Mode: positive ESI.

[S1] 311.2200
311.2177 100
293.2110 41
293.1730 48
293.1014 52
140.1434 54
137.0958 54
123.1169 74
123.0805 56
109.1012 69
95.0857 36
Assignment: Best ion formula, uncertain: C18H31O4+. A better scan would help confirm this. RT 7.2 min.
Peak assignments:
293.2110 C18H29O3+
137.0958 C9H13O+
123.1169 C9H15+
123.0805 C8H11O+
109.1012 C8H13+
95.0857 C7H11+

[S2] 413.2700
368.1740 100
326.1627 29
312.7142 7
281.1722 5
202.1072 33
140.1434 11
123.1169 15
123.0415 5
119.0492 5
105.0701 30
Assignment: Small ions: 140.1434 C9H18N+, 123.1169 C9H15+, 105.0701 C8H9+. RT 7.2 min.

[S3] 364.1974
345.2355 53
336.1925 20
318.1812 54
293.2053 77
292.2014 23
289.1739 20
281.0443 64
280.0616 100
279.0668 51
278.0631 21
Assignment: No annotation. RT 7.4 min.

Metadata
Sample origin: Homo sapiens
Instrument: LTQ Orbitrap Velos
Sample: time: 36 h; method: lipidomics LC-MS/MS positive mode, HSS T3 column, LTQ Orbitrap Velos; treatment: icMERS-CoV infection; material: primary human airway epithelial cells
Data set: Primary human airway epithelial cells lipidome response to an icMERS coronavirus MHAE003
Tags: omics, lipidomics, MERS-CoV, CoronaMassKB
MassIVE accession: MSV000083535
